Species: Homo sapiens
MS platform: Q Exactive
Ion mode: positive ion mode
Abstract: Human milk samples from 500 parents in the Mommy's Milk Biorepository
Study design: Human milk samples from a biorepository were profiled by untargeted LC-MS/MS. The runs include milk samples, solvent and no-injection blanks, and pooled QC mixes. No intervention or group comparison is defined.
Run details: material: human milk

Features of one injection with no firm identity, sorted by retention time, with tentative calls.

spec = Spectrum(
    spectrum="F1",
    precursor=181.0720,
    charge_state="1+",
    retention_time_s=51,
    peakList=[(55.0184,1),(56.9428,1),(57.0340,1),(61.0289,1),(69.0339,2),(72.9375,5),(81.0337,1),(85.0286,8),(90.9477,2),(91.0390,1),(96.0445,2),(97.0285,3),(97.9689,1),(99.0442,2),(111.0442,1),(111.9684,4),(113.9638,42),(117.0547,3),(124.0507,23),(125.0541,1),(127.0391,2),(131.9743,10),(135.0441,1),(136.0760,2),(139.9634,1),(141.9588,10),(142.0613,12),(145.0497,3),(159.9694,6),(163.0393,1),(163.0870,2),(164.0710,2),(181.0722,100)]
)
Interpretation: Assigned ions: 142.0613 C5H8N3O2+, 124.0507 C5H6N3O+, 97.0285 C5H5O2+, 85.0286 C4H5O2+. Composition C7H9N4O2+; not identified further.

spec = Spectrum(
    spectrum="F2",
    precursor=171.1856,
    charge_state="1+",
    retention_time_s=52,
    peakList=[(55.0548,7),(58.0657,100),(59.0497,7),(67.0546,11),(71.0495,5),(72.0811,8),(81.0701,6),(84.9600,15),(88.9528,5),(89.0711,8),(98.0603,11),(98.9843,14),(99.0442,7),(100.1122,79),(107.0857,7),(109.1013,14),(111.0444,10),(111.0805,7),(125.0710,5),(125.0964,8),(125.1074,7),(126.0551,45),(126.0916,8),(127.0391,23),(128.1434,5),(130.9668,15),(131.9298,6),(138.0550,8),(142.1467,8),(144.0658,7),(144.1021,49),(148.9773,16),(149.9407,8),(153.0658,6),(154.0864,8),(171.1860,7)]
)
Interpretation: Fragments: 100.1122 C6H14N+, 81.0701 C6H9+, 72.0811 C4H10N+, 67.0546 C5H7+, 58.0657 C3H8N+, 55.0548 C4H7+. Tentative composition C10H23N2+. Much of the strong signal is not assigned to this ion.

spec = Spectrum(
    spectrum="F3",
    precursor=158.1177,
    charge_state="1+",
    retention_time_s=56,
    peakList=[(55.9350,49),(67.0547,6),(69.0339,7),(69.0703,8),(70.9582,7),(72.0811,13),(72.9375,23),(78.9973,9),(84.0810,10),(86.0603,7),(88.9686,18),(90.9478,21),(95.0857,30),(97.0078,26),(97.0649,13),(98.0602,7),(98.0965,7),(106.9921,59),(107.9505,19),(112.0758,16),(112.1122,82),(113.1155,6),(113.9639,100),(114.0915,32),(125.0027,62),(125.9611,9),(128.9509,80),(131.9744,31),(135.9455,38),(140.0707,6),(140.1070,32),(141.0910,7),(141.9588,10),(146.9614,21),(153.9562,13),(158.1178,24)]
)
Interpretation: Precursor loses H2O to 140.1070, CH2O2 to 112.1122, C2H6O to 112.0758. Fragments: 140.1070 C8H14NO+, 114.0915 C6H12NO+, 112.1122 C7H14N+, 112.0758 C6H10NO+, 95.0857 C7H11+, 72.0811 C4H10N+. C8H16NO2+; most likely C8H15NO2 as [M+H]+. No structure assigned. Much of the strong signal is not assigned to this ion.
